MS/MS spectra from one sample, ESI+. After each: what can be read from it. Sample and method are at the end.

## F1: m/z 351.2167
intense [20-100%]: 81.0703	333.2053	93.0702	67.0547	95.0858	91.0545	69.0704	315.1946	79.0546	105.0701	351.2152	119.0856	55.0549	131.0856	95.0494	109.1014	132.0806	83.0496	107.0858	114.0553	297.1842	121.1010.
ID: Fragments with one fitting formula: 132.0806 C9H10N+, 131.0856 C10H11+, 121.1010 C9H13+, 119.0856 C9H11+, 114.0553 C5H8NO2+, 109.1014 C8H13+, 107.0858 C8H11+, 105.0701 C8H9+, 95.0858 C7H11+, 95.0494 C6H7O+, 93.0702 C7H9+, 91.0545 C7H7+, 83.0496 C5H7O+, 81.0703 C6H9+, 79.0546 C6H7+, 69.0704 C5H9+, 67.0547 C5H7+, 55.0549 C4H7+. tR 2.4 min.

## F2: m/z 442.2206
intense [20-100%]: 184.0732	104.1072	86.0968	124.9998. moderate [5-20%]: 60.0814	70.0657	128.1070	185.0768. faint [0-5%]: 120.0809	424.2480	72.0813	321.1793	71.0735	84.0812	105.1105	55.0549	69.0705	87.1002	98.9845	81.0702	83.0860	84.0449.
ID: Ion C18H37NO9P+, likely [M+H]+ of C18H36NO9P; structure open. Class: Glycerophospholipids. Confidence 0.88. tR 2.4 min.
Peak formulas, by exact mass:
  m/z 60.0814 C3H10N+
  m/z 70.0657 C4H8N+
  m/z 86.0968 C5H12N+
  m/z 104.1072 C5H14NO+
  m/z 120.0809 C8H10N+
  m/z 124.9998 C2H6O4P+
  m/z 128.1070 C7H14NO+
  m/z 184.0732 C5H15NO4P+

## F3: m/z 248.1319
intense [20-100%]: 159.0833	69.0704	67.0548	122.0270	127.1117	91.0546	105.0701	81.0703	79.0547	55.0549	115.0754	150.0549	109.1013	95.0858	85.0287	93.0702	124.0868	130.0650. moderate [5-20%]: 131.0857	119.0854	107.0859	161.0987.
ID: Ion C11H22NO3S+, likely [M+H]+ of C11H21NO3S; structure open. A better scan would help confirm this. Confidence 0.79. tR 2.4 min.
Peak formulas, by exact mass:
  m/z 55.0549 C4H7+
  m/z 67.0548 C5H7+
  m/z 69.0704 C5H9+
  m/z 79.0547 C6H7+
  m/z 81.0703 C6H9+
  m/z 85.0287 C4H5O2+
  m/z 91.0546 C7H7+
  m/z 93.0702 C7H9+
  m/z 95.0858 C7H11+
  m/z 105.0701 C8H9+
  m/z 107.0859 C8H11+
  m/z 109.1013 C8H13+
  m/z 115.0754 C6H11O2+
  m/z 119.0854 C9H11+
  m/z 122.0270 C3H8NO2S+
  m/z 127.1117 C8H15O+
  m/z 130.0650 C9H8N+
  m/z 131.0857 C10H11+
  m/z 159.0833 C8H15OS+ (C3H7NO2 lost)
Chance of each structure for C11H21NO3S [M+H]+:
  CCCCCC(=O)CCSCC(N)C(=O)O (in silico) 0.11
  something else 0.89

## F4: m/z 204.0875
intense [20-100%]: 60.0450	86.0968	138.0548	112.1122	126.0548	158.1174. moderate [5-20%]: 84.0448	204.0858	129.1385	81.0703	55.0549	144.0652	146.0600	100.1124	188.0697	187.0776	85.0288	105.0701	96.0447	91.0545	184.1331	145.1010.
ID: Ion formula probably C8H14NO5+. Confidence 0.85. tR 2.4 min.
Peak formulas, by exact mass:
  m/z 55.0549 C4H7+
  m/z 60.0450 C2H6NO+
  m/z 81.0703 C6H9+
  m/z 84.0448 C4H6NO+
  m/z 85.0288 C4H5O2+
  m/z 86.0968 C5H12N+
  m/z 91.0545 C7H7+
  m/z 96.0447 C5H6NO+
  m/z 126.0548 C6H8NO2+ (C2H6O3 lost)
  m/z 138.0548 C7H8NO2+ (CH6O3 lost)
  m/z 144.0652 C6H10NO3+ (C2H4O2 lost)
  m/z 204.0858 C8H14NO5+ (precursor)

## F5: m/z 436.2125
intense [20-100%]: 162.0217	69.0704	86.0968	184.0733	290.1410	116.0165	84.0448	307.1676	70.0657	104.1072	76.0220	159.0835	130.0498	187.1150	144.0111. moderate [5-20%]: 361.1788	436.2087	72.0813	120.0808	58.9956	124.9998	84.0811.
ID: Candidate ion formulas, none certain: C21H35NNaO5S+ (96% of fragment height). Fragments with one fitting formula: 130.0498 C5H8NO3+, 120.0808 C8H10N+, 104.1072 C5H14NO+, 86.0968 C5H12N+, 84.0811 C5H10N+, 84.0448 C4H6NO+, 72.0813 C4H10N+, 70.0657 C4H8N+, 69.0704 C5H9+. tR 2.4 min.

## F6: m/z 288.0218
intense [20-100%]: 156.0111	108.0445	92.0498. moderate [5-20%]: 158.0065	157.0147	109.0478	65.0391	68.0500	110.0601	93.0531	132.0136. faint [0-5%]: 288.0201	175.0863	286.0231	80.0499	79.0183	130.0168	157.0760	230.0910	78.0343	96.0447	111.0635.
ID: Fragments with one fitting formula: 108.0445 C6H6NO+, 68.0500 C4H6N+, 65.0391 C5H5+. tR 2.4 min.

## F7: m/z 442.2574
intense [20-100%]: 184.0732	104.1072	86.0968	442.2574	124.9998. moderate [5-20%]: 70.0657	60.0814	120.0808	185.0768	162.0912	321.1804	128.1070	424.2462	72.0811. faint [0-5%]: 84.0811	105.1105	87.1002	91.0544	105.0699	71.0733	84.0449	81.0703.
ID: A weak lead: LPC 11:0;O, C19H40NO8P, [M+H]+. A better scan would help confirm this. Confidence 0.51. tR 2.4 min.
Peak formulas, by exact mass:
  m/z 60.0814 C3H10N+
  m/z 70.0657 C4H8N+
  m/z 72.0811 C4H10N+
  m/z 84.0811 C5H10N+
  m/z 86.0968 C5H12N+
  m/z 104.1072 C5H14NO+
  m/z 120.0808 C8H10N+
  m/z 124.9998 C2H6O4P+
  m/z 128.1070 C7H14NO+
  m/z 162.0912 C10H12NO+
  m/z 184.0732 C5H15NO4P+
  m/z 424.2462 C19H39NO7P+ (H2O lost)
  m/z 442.2574 C19H41NO8P+ (precursor)

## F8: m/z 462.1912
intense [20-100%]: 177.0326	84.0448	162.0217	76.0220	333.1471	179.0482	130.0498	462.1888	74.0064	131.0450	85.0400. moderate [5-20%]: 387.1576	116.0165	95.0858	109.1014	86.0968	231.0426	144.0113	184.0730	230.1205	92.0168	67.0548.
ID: Ion C19H32N3O8S+, likely [M+H]+ of C19H31N3O8S; structure open. Class: Carboxylic acids and derivatives. Confidence 0.86. tR 2.4 min.
Peak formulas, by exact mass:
  m/z 67.0548 C5H7+
  m/z 74.0064 C2H4NS+
  m/z 76.0220 C2H6NS+
  m/z 84.0448 C4H6NO+
  m/z 85.0400 C3H5N2O+
  m/z 86.0968 C5H12N+
  m/z 92.0168 C2H6NOS+
  m/z 95.0858 C7H11+
  m/z 109.1014 C8H13+
  m/z 116.0165 C4H6NOS+
  m/z 130.0498 C5H8NO3+
  m/z 131.0450 C4H7N2O3+
  m/z 144.0113 C5H6NO2S+
  m/z 162.0217 C5H8NO3S+
  m/z 177.0326 C5H9N2O3S+
  m/z 230.1205 C11H20NO2S+
  m/z 333.1471 C14H25N2O5S+
  m/z 387.1576 C17H27N2O6S+ (C2H5NO2 lost)
  m/z 462.1888 C19H32N3O8S+ (precursor)
Chance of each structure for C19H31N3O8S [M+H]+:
  CCCCCC1OC(=O)CC1SCC(NC(=O)CCC(N)C(=O)O)C(=O)NCC(=O)O (in silico) 0.08
  CCCCC=CC(CC(=O)O)SCC(NC(=O)CCC(N)C(=O)O)C(=O)NCC(=O)O (in silico) 0.03
  something else 0.89

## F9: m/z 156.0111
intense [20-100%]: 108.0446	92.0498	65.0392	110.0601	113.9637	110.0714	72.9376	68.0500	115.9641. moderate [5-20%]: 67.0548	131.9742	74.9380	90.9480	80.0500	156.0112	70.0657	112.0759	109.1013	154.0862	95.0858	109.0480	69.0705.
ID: [M+H-H2O]+ of C6H7NO3S, probably Sulfanilic acid, Nc1ccc(S(=O)(=O)O)cc1. A better scan would help confirm this. Confidence 0.73. tR 2.4 min.
Peak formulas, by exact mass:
  m/z 65.0392 C5H5+ (CHNO2S lost)
  m/z 68.0500 C4H6N+ (C2O2S lost)
  m/z 80.0500 C5H6N+ (CO2S lost)
  m/z 92.0498 C6H6N+ (piece *c1ccc(N)cc1)
  m/z 108.0446 C6H6NO+ (OS lost)
  m/z 113.9637 C3NO2S+ (C3H6 lost)
  m/z 156.0112 C6H6NO2S+ (precursor)
Chance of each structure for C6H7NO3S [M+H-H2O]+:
  Sulfanilic acid, Nc1ccc(S(=O)(=O)O)cc1 0.73
  6-iminocyclohexa-1,4-diene-1-sulfonic acid, N=C1C=CCC=C1S(=O)(=O)O 0.06
  1H-azepine-3-sulfonic acid, O=S(=O)(O)C1=CNC=CC=C1 0.03
  something else 0.18

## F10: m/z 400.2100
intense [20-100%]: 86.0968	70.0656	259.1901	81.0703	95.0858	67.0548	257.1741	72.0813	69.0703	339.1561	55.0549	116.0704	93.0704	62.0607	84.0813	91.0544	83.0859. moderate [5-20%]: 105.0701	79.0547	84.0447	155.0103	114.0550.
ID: Candidate ion formulas, none certain: C23H30NO5+ (95% of fragment height). Fragments with one fitting formula: 116.0704 C5H10NO2+, 114.0550 C5H8NO2+, 105.0701 C8H9+, 95.0858 C7H11+, 93.0704 C7H9+, 91.0544 C7H7+, 86.0968 C5H12N+, 84.0813 C5H10N+, 84.0447 C4H6NO+, 83.0859 C6H11+, 81.0703 C6H9+, 79.0547 C6H7+, 72.0813 C4H10N+, 70.0656 C4H8N+, 69.0703 C5H9+, 67.0548 C5H7+, 62.0607 C2H8NO+, 55.0549 C4H7+. tR 2.4 min.

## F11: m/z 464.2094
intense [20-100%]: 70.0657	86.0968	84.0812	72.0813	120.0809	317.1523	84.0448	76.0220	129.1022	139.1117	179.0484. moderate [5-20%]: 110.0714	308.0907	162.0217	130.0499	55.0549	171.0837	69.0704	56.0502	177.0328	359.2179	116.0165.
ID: Fragments with one fitting formula: 130.0499 C5H8NO3+, 120.0809 C8H10N+, 110.0714 C5H8N3+, 86.0968 C5H12N+, 84.0812 C5H10N+, 84.0448 C4H6NO+, 72.0813 C4H10N+, 70.0657 C4H8N+, 69.0704 C5H9+, 56.0502 C3H6N+, 55.0549 C4H7+. tR 2.3 min.

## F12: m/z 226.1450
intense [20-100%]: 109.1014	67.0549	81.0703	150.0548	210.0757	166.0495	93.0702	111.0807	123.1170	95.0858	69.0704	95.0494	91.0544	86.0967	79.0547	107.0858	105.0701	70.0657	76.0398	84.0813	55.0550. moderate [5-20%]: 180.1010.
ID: Fragments with one fitting formula: 123.1170 C9H15+, 111.0807 C7H11O+, 109.1014 C8H13+, 107.0858 C8H11+, 105.0701 C8H9+, 95.0858 C7H11+, 95.0494 C6H7O+, 93.0702 C7H9+, 91.0544 C7H7+, 86.0967 C5H12N+, 84.0813 C5H10N+, 81.0703 C6H9+, 79.0547 C6H7+, 76.0398 C2H6NO2+, 70.0657 C4H8N+, 69.0704 C5H9+, 67.0549 C5H7+, 55.0550 C4H7+. tR 2.3 min.

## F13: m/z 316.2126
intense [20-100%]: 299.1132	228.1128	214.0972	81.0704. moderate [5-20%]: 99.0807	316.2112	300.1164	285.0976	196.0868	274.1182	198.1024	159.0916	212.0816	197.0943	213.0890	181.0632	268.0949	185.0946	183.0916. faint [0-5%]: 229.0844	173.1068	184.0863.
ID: Ion formula probably C16H30NO5+. A better scan would help confirm this. Much of the strong signal is not assigned to this ion. tR 2.4 min.

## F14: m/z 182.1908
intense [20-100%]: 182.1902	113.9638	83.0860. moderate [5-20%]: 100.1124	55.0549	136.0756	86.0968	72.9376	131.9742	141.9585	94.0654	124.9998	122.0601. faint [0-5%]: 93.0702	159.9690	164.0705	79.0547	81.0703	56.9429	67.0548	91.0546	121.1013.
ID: Composition C12H24N+; not identified further. tR 2.4 min.

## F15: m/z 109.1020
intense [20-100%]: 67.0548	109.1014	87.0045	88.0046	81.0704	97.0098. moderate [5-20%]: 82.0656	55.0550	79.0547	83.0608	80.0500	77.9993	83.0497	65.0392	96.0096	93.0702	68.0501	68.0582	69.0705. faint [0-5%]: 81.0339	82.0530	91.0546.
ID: Precursor loses C2H4 to 81.0704, C3H6 to 67.0548. Fragments with one fitting formula: 93.0702 C7H9+, 81.0704 C6H9+, 79.0547 C6H7+, 69.0705 C5H9+, 67.0548 C5H7+, 65.0392 C5H5+, 55.0550 C4H7+. tR 2.3 min.

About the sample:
Organism or sample type: Mus musculus
Acquired on: Q Exactive Plus
Preparation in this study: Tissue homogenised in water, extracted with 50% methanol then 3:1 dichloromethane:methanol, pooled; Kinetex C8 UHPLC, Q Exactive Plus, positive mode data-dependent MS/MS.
Sample: time: 17 days after infection; material: liver; health: acute Chagas disease; method: C8 column, positive mode, Q Exactive Plus; treatment: infected, benznidazole; strain: C3H/HeJ
Study: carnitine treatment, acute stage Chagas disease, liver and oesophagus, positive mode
